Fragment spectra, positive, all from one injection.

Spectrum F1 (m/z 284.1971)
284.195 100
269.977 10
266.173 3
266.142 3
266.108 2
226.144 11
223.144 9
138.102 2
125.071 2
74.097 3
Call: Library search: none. No formula scored well. Small ions: 125.071 C6H9N2O+, 74.097 C4H12N+. RT 1.1 min.

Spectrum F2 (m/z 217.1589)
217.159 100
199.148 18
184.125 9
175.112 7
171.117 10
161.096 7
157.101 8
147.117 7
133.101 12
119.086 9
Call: The ion is C15H21O+. Estimated probability 1.00. RT 10.2 min.
Fragment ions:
  119.086: C9H11+ loss of C6H10O
  133.101: C10H13+ loss of C5H8O
  147.117: C11H15+ loss of C4H6O
  157.101: C12H13+ loss of C3H8O
  161.096: C11H13O+ loss of C4H8
  171.117: C13H15+ loss of C2H6O
  175.112: C12H15O+ loss of C3H6
  184.125: C14H16+•
  217.159: C15H21O+ (precursor)

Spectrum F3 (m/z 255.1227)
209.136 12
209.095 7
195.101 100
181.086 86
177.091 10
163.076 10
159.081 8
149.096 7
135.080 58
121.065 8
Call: C13H19O5+; most likely C13H18O5 as [M+H]+. No structure assigned. Estimated probability 0.89. RT 5.7 min.
Fragment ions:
  121.065: C8H9O+ loss of C5H10O4
  135.080: C9H11O+ loss of C4H8O4
  149.096: C10H13O+ loss of C3H6O4
  159.081: C11H11O+ loss of C2H8O4
  163.076: C10H11O2+ loss of C3H8O3
  177.091: C11H13O2+ loss of C2H6O3
  181.086: C10H13O3+ loss of C3H6O2

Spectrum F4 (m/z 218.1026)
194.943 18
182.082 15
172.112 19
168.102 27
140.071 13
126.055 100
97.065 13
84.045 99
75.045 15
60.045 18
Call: C9H16NO5+; most likely C9H15NO5 as [M+H]+. No structure assigned. Estimated probability 0.79. RT 1.4 min.
Fragment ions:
  60.045: C2H6NO+ loss of C7H10O4
  75.045: C3H7O2+ loss of C6H9NO3
  84.045: C4H6NO+ loss of C5H10O4
  97.065: C6H9O+ loss of C3H7NO4
  126.055: C6H8NO2+ loss of C3H8O3
  140.071: C7H10NO2+ loss of C2H6O3
  182.082: C9H12NO3+ loss of 2 H2O

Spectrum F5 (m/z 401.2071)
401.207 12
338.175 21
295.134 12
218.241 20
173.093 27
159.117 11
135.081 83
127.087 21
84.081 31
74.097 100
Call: Tentative composition C22H29N2O5+. Estimated probability 0.63. RT 5.6 min.
Fragment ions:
  74.097: C4H12N+
  84.081: C5H10N+
  127.087: C6H11N2O+
  135.081: C9H11O+
  159.117: C12H15+
  173.093: C7H13N2O3+
  295.134: C19H19O3+ loss of C3H10N2O2
  338.175: C21H24NO3+ loss of CH5NO2
  401.207: C22H29N2O5+ (precursor)
Possible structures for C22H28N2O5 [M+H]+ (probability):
  CCOc1ccc(CC(C)(C)NCC(O)c2cc(O)cc3c2OCC(=O)N3)cc1, p=15%
  none of these, p=85%

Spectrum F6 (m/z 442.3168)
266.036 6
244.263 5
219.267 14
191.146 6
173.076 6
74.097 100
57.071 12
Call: Tentative composition C24H44NO6+. Estimated probability 0.71. RT 9.7 min.
Fragment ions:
  57.071: C4H9+
  74.097: C4H12N+
  244.263: C15H34NO+ loss of C9H10O5

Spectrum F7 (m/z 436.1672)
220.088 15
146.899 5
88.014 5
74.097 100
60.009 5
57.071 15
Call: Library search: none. No formula scored well. Small ions: 74.097 C4H12N+, 57.071 C4H9+. RT 9.7 min.

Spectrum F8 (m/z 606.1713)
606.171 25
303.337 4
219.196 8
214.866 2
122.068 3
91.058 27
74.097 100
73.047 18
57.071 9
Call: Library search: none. No formula scored well. Small ions: 74.097 C4H12N+, 57.071 C4H9+. RT 9.2 min.

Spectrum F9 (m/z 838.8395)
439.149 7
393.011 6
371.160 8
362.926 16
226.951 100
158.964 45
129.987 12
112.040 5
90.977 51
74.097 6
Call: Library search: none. No formula scored well. Small ions: 112.040 C5H6NO2+, 74.097 C4H12N+. RT 13.7 min.

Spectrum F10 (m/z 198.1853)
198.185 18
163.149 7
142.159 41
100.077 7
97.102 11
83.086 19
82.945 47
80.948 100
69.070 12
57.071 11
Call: C12H24NO+; most likely C12H23NO as [M+H]+. No structure assigned. RT 10.6 min.

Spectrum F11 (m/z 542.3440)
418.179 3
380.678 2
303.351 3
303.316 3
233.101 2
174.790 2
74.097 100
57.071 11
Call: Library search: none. Candidate ion formulas, none certain: C27H48N3O8+ (65% of fragment height). Small ions: 74.097 C4H12N+, 57.071 C4H9+. RT 8.1 min.

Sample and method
Source given for the study: environmental samples
Mass spectrometer: Q Exactive HF
Preparation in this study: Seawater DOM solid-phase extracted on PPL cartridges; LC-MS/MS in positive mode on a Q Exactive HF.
This injection: method: LC-MS/MS positive mode, Q Exactive HF; setting: incubation experiment E1; material: seawater dissolved organic matter; extract: PPL solid-phase extraction
Dataset: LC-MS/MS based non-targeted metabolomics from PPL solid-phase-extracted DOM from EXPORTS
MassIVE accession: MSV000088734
